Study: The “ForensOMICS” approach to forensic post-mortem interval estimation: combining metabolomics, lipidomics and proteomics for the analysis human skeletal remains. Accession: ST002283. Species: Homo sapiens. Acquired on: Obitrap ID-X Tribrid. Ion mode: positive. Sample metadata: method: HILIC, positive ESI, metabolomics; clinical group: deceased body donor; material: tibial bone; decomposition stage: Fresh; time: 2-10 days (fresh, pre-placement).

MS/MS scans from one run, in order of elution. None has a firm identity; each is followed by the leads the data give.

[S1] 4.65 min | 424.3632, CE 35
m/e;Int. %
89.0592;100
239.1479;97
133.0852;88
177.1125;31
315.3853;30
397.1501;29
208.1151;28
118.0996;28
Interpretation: Likely Laureth-5, CCCCCCCCCCCCOCCOCCOCCOCCOCCO or a close isomer (C22H46O6, [M+NH4]+). Class: Organooxygen compounds.
Chance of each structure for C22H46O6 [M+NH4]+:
- 0.23 Laureth-5, CCCCCCCCCCCCOCCOCCOCCOCCOCCO
- 0.17 CCCCCCCCCCC(C)OCCOCCOCCOCCOCCO
- 0.09 CCCCCCCCCC(CC)OCCOCCOCCOCCOCCO
- 0.04 CCCCCCCC(CCCC)OCCOCCOCCOCCOCCO
- 0.47 other
Fragment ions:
- m/z 239.1479 C10H23O6+

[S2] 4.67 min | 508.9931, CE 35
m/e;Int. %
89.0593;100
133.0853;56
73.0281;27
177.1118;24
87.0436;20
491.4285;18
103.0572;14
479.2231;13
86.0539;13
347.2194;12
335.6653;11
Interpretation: No formula scored well. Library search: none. The spectrum may be mixed.

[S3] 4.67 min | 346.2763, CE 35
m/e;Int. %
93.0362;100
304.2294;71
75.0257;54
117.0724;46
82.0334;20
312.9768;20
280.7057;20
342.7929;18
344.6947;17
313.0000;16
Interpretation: Mass differences fit C3H6 to 304.2294. Tentative formulas, best first: C19H40NO2S+ 0.12. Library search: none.

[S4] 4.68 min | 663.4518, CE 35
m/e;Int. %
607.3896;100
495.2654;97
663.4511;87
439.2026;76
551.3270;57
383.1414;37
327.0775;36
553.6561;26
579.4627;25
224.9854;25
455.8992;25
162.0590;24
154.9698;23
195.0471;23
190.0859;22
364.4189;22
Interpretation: Likely Tris(2,4-di-tert-butylphenyl)phosphate, CC(C)(C)c1ccc(OP(=O)(Oc2ccc(C(C)(C)C)cc2C(C)(C)C)Oc2ccc(C(C)(C)C)cc2C(C)(C)C)c(C(C)(C)C)c1 or a close isomer (C42H63O4P, [M+H]+). Class: Organic phosphoric acids and derivatives.
Chance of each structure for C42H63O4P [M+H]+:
- 0.43 Tris(2,4-di-tert-butylphenyl)phosphate, CC(C)(C)c1ccc(OP(=O)(Oc2ccc(C(C)(C)C)cc2C(C)(C)C)Oc2ccc(C(C)(C)C)cc2C(C)(C)C)c(C(C)(C)C)c1
- 0.57 other
Fragment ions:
- m/z 327.0775 C18H16O4P+
- m/z 439.2026 C26H32O4P+
- m/z 495.2654 C30H40O4P+
- m/z 551.3270 C34H48O4P+
- m/z 607.3896 C38H56O4P+ (loss of C4H8)
- m/z 663.4511 precursor

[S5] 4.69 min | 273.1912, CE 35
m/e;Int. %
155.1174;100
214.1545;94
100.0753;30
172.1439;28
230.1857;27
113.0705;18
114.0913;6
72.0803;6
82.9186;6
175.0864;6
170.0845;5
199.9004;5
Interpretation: Best ion formula, uncertain: C12H25N4O3+.
Fragment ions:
- m/z 72.0803 C4H10N+
- m/z 100.0753 C5H10NO+
- m/z 113.0705 C5H9N2O+
- m/z 114.0913 C6H12NO+
- m/z 155.1174 C8H15N2O+
- m/z 172.1439 C8H18N3O+
- m/z 214.1545 C10H20N3O2+ (loss of C2H5NO)
- m/z 230.1857 C11H24N3O2+ (loss of HNCO)

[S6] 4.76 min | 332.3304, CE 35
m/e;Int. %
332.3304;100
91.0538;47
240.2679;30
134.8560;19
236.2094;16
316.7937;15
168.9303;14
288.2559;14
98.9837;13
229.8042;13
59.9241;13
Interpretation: [M]+ of C23H42N; a weak lead is Benzyl-dimethyl-tetradecylammonium, CCCCCCCCCCCCCC[N+](C)(C)Cc1ccccc1 or something close to it.

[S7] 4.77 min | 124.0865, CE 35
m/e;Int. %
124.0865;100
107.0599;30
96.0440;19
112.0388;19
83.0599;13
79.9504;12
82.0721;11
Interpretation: The ion is C6H10N3+. This scan alone may not settle the call.

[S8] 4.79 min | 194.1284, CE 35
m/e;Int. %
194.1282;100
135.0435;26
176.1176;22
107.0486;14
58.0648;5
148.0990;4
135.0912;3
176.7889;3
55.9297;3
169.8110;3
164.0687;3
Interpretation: The ion is C10H16N3O+.
Fragment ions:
- m/z 58.0648 C3H8N+
- m/z 107.0486 C7H7O+ (loss of C3H9N3)
- m/z 135.0912 C8H11N2+ (loss of C2H5NO)
- m/z 148.0990 C9H12N2+•
- m/z 176.1176 C10H14N3+ (loss of H2O)
- m/z 194.1282 precursor

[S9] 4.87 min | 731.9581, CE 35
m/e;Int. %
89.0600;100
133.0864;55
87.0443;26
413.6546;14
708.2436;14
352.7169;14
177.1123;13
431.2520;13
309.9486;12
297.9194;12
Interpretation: No formula scored well. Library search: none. The spectrum may be mixed.

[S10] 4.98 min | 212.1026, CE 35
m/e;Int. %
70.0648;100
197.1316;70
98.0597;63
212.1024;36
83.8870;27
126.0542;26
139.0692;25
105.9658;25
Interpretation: The ion is C9H14N3O3+. This scan alone may not settle the call.
Fragment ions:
- m/z 70.0648 C4H8N+
- m/z 98.0597 C5H8NO+
- m/z 126.0542 C6H8NO2+ (loss of C3H6N2O)
- m/z 212.1024 precursor

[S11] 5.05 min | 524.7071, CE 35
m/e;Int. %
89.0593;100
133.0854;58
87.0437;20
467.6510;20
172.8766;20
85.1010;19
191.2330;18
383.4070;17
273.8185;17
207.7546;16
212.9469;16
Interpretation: No formula scored well. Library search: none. The spectrum may be mixed.

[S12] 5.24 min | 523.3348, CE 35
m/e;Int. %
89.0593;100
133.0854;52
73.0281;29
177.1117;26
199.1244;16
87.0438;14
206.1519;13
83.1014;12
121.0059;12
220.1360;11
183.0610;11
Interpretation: No formula scored well. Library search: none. The spectrum may be mixed.

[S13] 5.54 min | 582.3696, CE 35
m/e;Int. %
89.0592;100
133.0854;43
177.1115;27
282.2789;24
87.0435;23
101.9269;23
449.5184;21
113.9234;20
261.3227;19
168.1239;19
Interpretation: No formula scored well. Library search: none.

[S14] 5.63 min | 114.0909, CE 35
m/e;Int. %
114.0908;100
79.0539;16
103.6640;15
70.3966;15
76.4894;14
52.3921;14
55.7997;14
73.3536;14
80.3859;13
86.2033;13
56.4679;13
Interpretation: The ion is C6H12NO+. This scan alone may not settle the call. The spectrum may be mixed.

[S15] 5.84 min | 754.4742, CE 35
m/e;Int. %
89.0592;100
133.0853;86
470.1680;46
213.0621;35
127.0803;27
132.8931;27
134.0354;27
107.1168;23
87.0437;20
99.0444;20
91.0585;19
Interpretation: No formula scored well. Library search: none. The spectrum may be mixed.

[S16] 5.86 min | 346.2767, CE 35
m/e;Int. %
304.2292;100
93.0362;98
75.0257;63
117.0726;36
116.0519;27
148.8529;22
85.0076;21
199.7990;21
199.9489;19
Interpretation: Mass differences fit C3H6 to 304.2292. Tentative formulas, best first: C19H40NO2S+ 0.14. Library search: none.

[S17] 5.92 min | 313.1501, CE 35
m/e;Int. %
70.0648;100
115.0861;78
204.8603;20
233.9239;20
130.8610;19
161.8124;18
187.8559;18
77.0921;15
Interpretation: C13H21N4O5+; most likely C13H20N4O5 as [M+H]+. No structure assigned. This scan alone may not settle the call.
Fragment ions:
- m/z 70.0648 C4H8N+
- m/z 115.0861 C5H11N2O+

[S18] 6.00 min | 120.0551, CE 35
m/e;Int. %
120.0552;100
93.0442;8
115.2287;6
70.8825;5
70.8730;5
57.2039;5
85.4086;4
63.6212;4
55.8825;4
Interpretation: The ion is C6H6N3+. This scan alone may not settle the call.

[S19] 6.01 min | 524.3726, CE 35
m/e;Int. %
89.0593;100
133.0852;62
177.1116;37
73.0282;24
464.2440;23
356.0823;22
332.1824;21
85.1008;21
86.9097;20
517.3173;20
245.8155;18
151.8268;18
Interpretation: No formula scored well. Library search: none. The spectrum may be mixed.
